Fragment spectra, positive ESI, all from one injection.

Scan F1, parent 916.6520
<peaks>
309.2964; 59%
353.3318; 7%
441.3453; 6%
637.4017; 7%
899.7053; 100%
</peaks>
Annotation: Ion formula probably C46H94NO16+. This scan alone may not settle the call. Much of the strong signal is not assigned to this ion. Observed at 23.1 min.

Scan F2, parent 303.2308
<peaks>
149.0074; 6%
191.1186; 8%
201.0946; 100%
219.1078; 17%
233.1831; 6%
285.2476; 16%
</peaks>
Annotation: Ion formula C20H31O2+; adduct and structure open. This scan alone may not settle the call. Much of the strong signal is not assigned to this ion. Observed at 23.2 min.

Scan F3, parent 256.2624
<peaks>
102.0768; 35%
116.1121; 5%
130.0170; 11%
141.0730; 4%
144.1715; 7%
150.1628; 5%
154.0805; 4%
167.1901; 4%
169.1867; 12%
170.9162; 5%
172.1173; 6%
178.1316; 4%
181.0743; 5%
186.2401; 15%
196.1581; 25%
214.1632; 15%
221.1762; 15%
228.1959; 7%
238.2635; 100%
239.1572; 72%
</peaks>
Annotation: Ion formula probably C16H34NO+. Much of the strong signal is not assigned to this ion. Observed at 23.4 min.

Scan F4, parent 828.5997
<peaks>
133.0855; 14% [C6H13O3+]
309.2780; 100% [C20H37O2+]
</peaks>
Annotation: Tentatively CCCCCCCCC=CCCCCCCCC(=O)OCCOCCOCCOCCOCCOCCOCCOCCOCCOCCOCCOCCO or a related isomer (C42H82O14, [M+NH4]+). Estimated probability 0.51. Observed at 23.5 min.
Possible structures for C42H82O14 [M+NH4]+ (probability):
- CCCCCCCCC=CCCCCCCCC(=O)OCCOCCOCCOCCOCCOCCOCCOCCOCCOCCOCCOCCO (35%)
- CCCCCCCCC=CCCCCCCCC(=O)C(O)COCCOCCOCCOCCOCCOCCOCCOCCOCCOCCOCCO (5%)
- other (60%)

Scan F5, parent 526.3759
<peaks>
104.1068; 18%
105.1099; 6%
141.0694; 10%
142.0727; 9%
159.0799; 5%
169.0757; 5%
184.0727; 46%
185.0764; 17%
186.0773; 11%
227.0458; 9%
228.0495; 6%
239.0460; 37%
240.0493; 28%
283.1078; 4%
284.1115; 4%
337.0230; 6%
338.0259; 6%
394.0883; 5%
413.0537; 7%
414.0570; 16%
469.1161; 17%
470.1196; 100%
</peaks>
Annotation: Ion formula probably C26H55NO7P+. What was isolated is the M+2 isotope of that ion. Observed at 23.7 min.

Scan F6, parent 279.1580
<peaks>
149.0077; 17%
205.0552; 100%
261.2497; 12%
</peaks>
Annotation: Ion formula C16H23O4+; adduct and structure open. This scan alone may not settle the call. Much of the strong signal is not assigned to this ion. Observed at 23.8 min.

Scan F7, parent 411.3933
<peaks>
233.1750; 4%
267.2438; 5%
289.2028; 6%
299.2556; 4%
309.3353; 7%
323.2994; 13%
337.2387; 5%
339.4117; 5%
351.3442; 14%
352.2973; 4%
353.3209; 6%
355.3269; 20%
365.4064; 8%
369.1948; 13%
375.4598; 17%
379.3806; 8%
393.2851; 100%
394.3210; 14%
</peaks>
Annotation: Ion formula C25H51N2O2+; adduct and structure open. This ion alone may not settle the call. Much of the strong signal is not assigned to this ion. Observed at 23.8 min.

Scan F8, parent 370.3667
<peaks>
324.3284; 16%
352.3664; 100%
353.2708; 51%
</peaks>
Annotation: Ion formula probably C23H48NO2+. Much of the strong signal is not assigned to this ion. Observed at 23.9 min.

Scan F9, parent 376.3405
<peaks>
97.1011; 22% [C7H13+]
109.1011; 14% [C8H13+]
111.1166; 20% [C8H15+]
113.0594; 80% [C6H9O2+]
118.1224; 23%
131.0699; 100% [C6H11O3+]
259.2823; 22%
293.1853; 49%
302.1860; 37%
302.2438; 16%
358.2471; 22%
</peaks>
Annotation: Ion formula probably C21H46NO4+. Estimated probability 0.66. Observed at 23.9 min.

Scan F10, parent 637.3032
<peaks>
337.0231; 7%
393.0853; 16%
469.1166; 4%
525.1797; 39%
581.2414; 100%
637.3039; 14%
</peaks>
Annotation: Losses from the precursor: C4H8 to 581.2414. Tentative formulas, best first: C27H50NaO15+, score 0.37. Observed at 23.9 min.

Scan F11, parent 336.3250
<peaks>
95.0854; 20% [C7H11+]
97.1011; 16% [C7H13+]
100.0755; 5% [C5H10NO+]
109.1010; 20% [C8H13+]
111.1167; 10% [C8H15+]
114.0911; 11% [C6H12NO+]
121.1010; 12% [C9H13+]
123.1166; 16% [C9H15+]
128.1067; 10% [C7H14NO+]
133.1009; 8% [C10H13+]
135.1166; 12% [C10H15+]
137.1322; 10% [C10H17+ (loss of C12H25NO)]
142.1222; 8% [C8H16NO+ (loss of C14H26)]
147.1166; 8% [C11H15+ (loss of C11H27NO)]
149.1322; 10% [C11H17+ (loss of C11H25NO)]
151.1480; 7% [C11H19+ (loss of C11H23NO)]
156.1380; 8% [C9H18NO+ (loss of C13H24)]
161.1321; 8% [C12H17+ (loss of C10H25NO)]
163.1477; 7% [C12H19+ (loss of C10H23NO)]
165.1635; 5% [C12H21+ (loss of C10H21NO)]
170.1537; 7% [C10H20NO+ (loss of C12H22)]
175.1478; 8% [C13H19+ (loss of C9H23NO)]
184.1692; 5% [C11H22NO+ (loss of C11H20)]
189.1632; 6%
191.1789; 5% [C14H23+ (loss of C8H19NO)]
198.1848; 5% [C12H24NO+ (loss of C10H18)]
205.1948; 6% [C15H25+ (loss of C7H17NO)]
212.2004; 5% [C13H26NO+ (loss of C9H16)]
221.2259; 5% [C16H29+ (loss of C6H13NO)]
226.2160; 5% [C14H28NO+ (loss of C8H14)]
235.2416; 5% [C17H31+ (loss of C5H11NO)]
240.2315; 7% [C15H30NO+ (loss of C7H12)]
254.2472; 5% [C16H32NO+ (loss of C6H10)]
301.2883; 62% [C22H37+ (loss of H2O + NH3)]
319.2989; 100% [C22H39O+ (loss of NH3)]
336.3260; 95% [precursor]
</peaks>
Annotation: A weak lead: FA 22:2 amide, C22H41NO, [M+H]+. Estimated probability 0.81. Observed at 24.1 min.

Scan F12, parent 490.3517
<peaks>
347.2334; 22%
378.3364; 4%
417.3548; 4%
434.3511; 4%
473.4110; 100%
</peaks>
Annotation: Ion formula probably C29H48NO5+. This scan alone may not settle the call. Much of the strong signal is not assigned to this ion. Observed at 24.1 min.

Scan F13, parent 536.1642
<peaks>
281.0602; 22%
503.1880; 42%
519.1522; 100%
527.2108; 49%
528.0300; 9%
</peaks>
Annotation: Reads as siloxane background ion. This scan alone may not settle the call. Estimated probability 0.93. Observed at 24.3 min.

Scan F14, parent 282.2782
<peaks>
95.0854; 9% [C7H11+ (loss of C11H25NO)]
97.0647; 4% [C6H9O+ (loss of C12H27N)]
97.1011; 13% [C7H13+ (loss of C11H23NO)]
100.0756; 6% [C5H10NO+ (loss of C13H26)]
107.0854; 3% [C8H11+ (loss of C10H25NO)]
109.1010; 8% [C8H13+ (loss of C10H23NO)]
111.0803; 5% [C7H11O+ (loss of C11H25N)]
111.1167; 10% [C8H15+ (loss of C10H21NO)]
114.0911; 11% [C6H12NO+ (loss of C12H24)]
121.1010; 7% [C9H13+ (loss of C9H23NO)]
123.1166; 5% [C9H15+ (loss of C9H21NO)]
125.0959; 5% [C8H13O+ (loss of C10H23N)]
125.1323; 3% [C9H17+ (loss of C9H19NO)]
128.1067; 9% [C7H14NO+ (loss of C11H22)]
135.1166; 11% [C10H15+ (loss of C8H21NO)]
137.1322; 3% [C10H17+ (loss of C8H19NO)]
139.1114; 4% [C9H15O+ (loss of C9H21N)]
142.1223; 6% [C8H16NO+ (loss of C10H20)]
149.1322; 10% [C11H17+ (loss of C7H19NO)]
151.1478; 3% [C11H19+ (loss of C7H17NO)]
153.1271; 4% [C10H17O+ (loss of C8H19N)]
156.1380; 5% [C9H18NO+ (loss of C9H18)]
163.1477; 7%
165.1633; 2% [C12H21+ (loss of C6H15NO)]
167.1427; 3% [C11H19O+ (loss of C7H17N)]
170.1536; 4% [C10H20NO+ (loss of C8H16)]
177.1633; 5%
181.1584; 2% [C12H21O+ (loss of C6H15N)]
184.1692; 4% [C11H22NO+ (loss of C7H14)]
191.1790; 3%
198.1847; 4% [C12H24NO+ (loss of C6H12)]
212.2004; 3% [C13H26NO+ (loss of C5H10)]
226.2159; 3% [C14H28NO+ (loss of C4H8)]
247.2415; 32% [C18H31+ (loss of H2O + NH3)]
265.2519; 29% [C18H33O+ (loss of NH3)]
282.2785; 100% [precursor]
</peaks>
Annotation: A weak lead: FA 18:1 amide, C18H35NO, [M+H]+. Estimated probability 0.61. Observed at 24.3 min.

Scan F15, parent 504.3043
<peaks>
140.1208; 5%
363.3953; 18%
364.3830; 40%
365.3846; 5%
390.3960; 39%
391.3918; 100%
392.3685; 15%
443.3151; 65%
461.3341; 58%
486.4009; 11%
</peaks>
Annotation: Ion formula C23H48NNaO7P+; adduct and structure open. This scan alone may not settle the call. Observed at 24.3 min.

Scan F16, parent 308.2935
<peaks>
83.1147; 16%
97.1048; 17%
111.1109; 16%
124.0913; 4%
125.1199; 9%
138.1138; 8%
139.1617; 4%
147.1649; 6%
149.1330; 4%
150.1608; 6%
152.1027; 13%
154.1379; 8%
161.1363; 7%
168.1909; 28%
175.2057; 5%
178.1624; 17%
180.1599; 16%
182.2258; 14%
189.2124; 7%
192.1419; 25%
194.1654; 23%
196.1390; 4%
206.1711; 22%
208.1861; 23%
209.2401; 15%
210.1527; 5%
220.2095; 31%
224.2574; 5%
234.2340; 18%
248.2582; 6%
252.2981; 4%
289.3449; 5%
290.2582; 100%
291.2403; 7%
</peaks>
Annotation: Ion formula probably C20H38NO+. Much of the strong signal is not assigned to this ion. Observed at 24.4 min.

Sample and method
Organism: Homo sapiens
Acquired on: LTQ Orbitrap Velos
Sample: treatment: mock infection (control); method: lipidomics LC-MS/MS, HSST3 column, positive mode; time: 24 h; material: primary lung fibroblasts
Data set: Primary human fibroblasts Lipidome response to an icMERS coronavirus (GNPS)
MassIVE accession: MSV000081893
